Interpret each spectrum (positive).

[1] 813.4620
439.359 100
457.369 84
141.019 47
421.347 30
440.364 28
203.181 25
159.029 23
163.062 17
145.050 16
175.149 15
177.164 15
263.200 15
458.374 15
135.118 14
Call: Tentatively Kudzusaponin SA1, CC1(C)CC2C3=CCC4C5(C)CCC(OC6OC(C(=O)O)C(O)C(O)C6OC6OC(CO)C(O)C(O)C6O)C(C)(CO)C5CCC4(C)C3(C)CCC2(C)C(O)C1O or a related isomer (C42H68O15, [M+H]+). Estimated probability 0.52. RT = 257 s.
Peak assignments: 457.369 = C30H49O3+; 439.359 = C30H47O2+; 421.347 = C30H45O+; 203.181 = C15H23+; 177.164 = C13H21+; 175.149 = C13H19+; 159.029 = C6H7O5+; 145.050 = C6H9O4+; 141.019 = C6H5O4+; 135.118 = C10H15+
Possible structures for C42H68O15 [M+H]+ (probability): Kudzusaponin SA1, CC1(C)CC2C3=CCC4C5(C)CCC(OC6OC(C(=O)O)C(O)C(O)C6OC6OC(CO)C(O)C(O)C6O)C(C)(CO)C5CCC4(C)C3(C)CCC2(C)C(O)C1O (0.35); CC1(CO)CCC2(CO)C(O)CC3(C)C(=CCC4C5(C)CCC(OC6OC(C(=O)O)C(O)C(OC7OC(CO)C(O)C(O)C7O)C6O)C(C)(C)C5CCC43C)C2C1 (0.04); CC1(CO)CC(O)C2(C)CCC3(C)C(=CCC4C5(C)CCC(OC6OC(C(=O)O)C(O)C(O)C6OC6OC(CO)C(O)C(O)C6O)C(C)(CO)C5CCC43C)C2C1 (0.04); other (0.57)

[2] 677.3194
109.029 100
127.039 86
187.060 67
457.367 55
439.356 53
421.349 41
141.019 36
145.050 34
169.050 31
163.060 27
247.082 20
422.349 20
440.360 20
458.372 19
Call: Low-mass fragments fit 109.029 C6H5O2+. Formula: undetermined. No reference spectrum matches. RT = 262 s

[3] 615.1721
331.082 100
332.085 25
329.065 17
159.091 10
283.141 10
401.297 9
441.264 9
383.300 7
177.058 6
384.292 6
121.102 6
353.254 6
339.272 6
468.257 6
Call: Low-mass fragments fit 121.102 C9H13+. Formula: undetermined. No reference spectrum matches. RT = 265 s

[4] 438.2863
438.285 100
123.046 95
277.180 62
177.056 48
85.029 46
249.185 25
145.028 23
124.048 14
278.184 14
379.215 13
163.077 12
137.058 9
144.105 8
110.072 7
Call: Tentative composition C24H40NO6+. Estimated probability 0.65. RT = 269 s.
Peak assignments: 438.285 = precursor; 277.180 = C17H25O3+; 249.185 = C16H25O2+; 177.056 = C10H9O3+; 145.028 = C9H5O2+; 123.046 = C7H7O2+; 85.029 = C4H5O2+

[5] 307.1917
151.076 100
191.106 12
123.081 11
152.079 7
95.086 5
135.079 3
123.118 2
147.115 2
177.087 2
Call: [M+H]+ of C18H26O4; best candidate, uncertain: 5'-Carboxy-gamma-chromanol, Cc1c(O)cc2c(c1C)OC(C)(CCCC(C)C(=O)O)CC2. Estimated probability 0.60. RT = 272 s.
Peak assignments: 151.076 = C9H11O2+; 123.081 = C8H11O+; 95.086 = C7H11+
Possible structures for C18H26O4 [M+H]+ (probability): 5'-Carboxy-gamma-chromanol, Cc1c(O)cc2c(c1C)OC(C)(CCCC(C)C(=O)O)CC2 (0.60); Cc1cc(O)c(C)c2c1OC(C)(CCCC(C)C(=O)O)CC2 (in silico) (0.03); other (0.37)

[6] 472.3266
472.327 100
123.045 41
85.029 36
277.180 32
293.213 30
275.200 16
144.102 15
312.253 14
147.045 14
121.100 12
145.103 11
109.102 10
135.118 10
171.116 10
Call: Tentatively the lipid CAR 18:2;O3 (C25H45NO7, [M+H]+). Estimated probability 0.75. RT = 279 s.
Peak assignments: 472.327 = precursor; 312.253 = C18H34NO3+; 293.213 = C18H29O3+; 147.045 = C9H7O2+; 145.103 = C11H13+; 144.102 = C7H14NO2+; 135.118 = C10H15+; 123.045 = C7H7O2+; 109.102 = C8H13+; 85.029 = C4H5O2+

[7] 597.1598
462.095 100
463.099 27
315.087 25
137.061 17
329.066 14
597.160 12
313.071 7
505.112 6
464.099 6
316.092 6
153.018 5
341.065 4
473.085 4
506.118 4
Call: Tentative composition C30H29O13+. Estimated probability 0.64. RT = 286 s.
Peak assignments: 597.160 = precursor; 462.095 = C25H18O9+•; 341.065 = C18H13O7+; 329.066 = C17H13O7+; 315.087 = C17H15O6+; 313.071 = C17H13O6+; 153.018 = C7H5O4+; 137.061 = C8H9O2+

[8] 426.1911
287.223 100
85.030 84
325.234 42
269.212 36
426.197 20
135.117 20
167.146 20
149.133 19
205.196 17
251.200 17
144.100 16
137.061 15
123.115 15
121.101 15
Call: Low-mass fragments fit 149.133 C11H17+, 135.117 C10H15+, 121.101 C9H13+, 85.030 C4H5O2+. Formula: undetermined. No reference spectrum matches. RT = 307 s

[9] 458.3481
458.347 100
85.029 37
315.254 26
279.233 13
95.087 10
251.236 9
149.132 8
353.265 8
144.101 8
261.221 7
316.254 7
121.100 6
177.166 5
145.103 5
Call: Ion C25H48NO6+, likely [M+H]+ of C25H47NO6; structure open. Estimated probability 0.89. RT = 338 s.
Peak assignments: 458.347 = precursor; 315.254 = C18H35O4+; 279.233 = C18H31O2+; 95.087 = C7H11+; 85.029 = C4H5O2+

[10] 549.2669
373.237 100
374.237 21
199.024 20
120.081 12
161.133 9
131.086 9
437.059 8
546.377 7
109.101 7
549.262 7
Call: Precursor loses C6H8O6 to 373.237. Low-mass fragments fit 161.133 C12H17+, 131.086 C10H11+, 120.081 C8H10N+, 109.101 C8H13+. Formula: undetermined. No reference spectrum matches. RT = 338 s

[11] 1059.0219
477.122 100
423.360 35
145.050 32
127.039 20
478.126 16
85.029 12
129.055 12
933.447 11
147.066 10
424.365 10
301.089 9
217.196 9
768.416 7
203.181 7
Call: Low-mass fragments fit 85.029 C4H5O2+. Formula: undetermined. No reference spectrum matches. RT = 342 s

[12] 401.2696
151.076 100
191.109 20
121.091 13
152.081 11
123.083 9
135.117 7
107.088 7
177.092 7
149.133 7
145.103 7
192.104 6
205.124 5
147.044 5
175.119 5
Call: Tentative composition C25H37O4+. Estimated probability 0.62. RT = 350 s.
Peak assignments: 205.124 = C13H17O2+; 177.092 = C11H13O2+; 151.076 = C9H11O2+; 149.133 = C11H17+; 145.103 = C11H13+; 135.117 = C10H15+
Possible structures for C25H36O4 [M+H]+ (probability): 11'-carboxy-gamma-tocotrienol, CC(=CCCC1(C)CCc2cc(O)c(C)c(C)c2O1)CCC=C(C)CCC(=O)O (0.32); other (0.68)

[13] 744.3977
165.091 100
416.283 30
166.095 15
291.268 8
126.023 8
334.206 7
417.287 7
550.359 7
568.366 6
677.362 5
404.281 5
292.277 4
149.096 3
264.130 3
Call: Ion C37H62NO12S+, likely [M+H]+ of C37H61NO12S; structure open. Estimated probability 0.89. RT = 363 s.
Peak assignments: 677.362 = C33H57O12S+; 568.366 = C34H50NO6+; 416.283 = C25H38NO4+; 404.281 = C24H38NO4+; 334.206 = C16H32NO4S+; 165.091 = C10H13O2+; 126.023 = C2H8NO3S+
Possible structures for C37H61NO12S [M+H]+ (probability): Cc1c(C)c2c(c(C)c1OC1OC(C(=O)O)C(O)C(O)C1O)CCC(C)(CCCC(C)CCCC(C)CCCC(C)C(=O)NCCS(=O)(=O)O)O2 (in silico) (0.21); other (0.79)

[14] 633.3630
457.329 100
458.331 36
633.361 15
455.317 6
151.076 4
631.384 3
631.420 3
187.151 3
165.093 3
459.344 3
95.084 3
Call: Ion C33H54NaO10+, likely [M+Na]+ of C33H54O10; structure open. Estimated probability 0.75. RT = 370 s.
Peak assignments: 633.361 = precursor; 457.329 = C27H46NaO4+; 151.076 = C9H11O2+

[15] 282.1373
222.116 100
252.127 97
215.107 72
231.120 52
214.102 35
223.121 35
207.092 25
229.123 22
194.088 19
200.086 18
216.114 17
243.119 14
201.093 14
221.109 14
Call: Precursor loses CH2O to 252.127, C2H4O2 to 222.116. Formula: undetermined. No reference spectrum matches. RT = 461 s

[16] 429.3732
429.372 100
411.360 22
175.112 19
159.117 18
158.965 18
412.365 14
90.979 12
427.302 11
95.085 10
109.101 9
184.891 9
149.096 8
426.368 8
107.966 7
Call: Low-mass fragments fit 109.101 C8H13+, 95.085 C7H11+. Formula: undetermined. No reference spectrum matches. RT = 555 s

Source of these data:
Organism or sample type: Mus musculus
Acquired on: maXis
This injection: treatment: Salmonella infection; sex: male; method: C18 reverse phase, positive ESI, Bruker maXis Impact; health: healthy; material: feces; extract: 50% methanol; time: day 0
Dataset: SEED - Mouse Fecal Samples
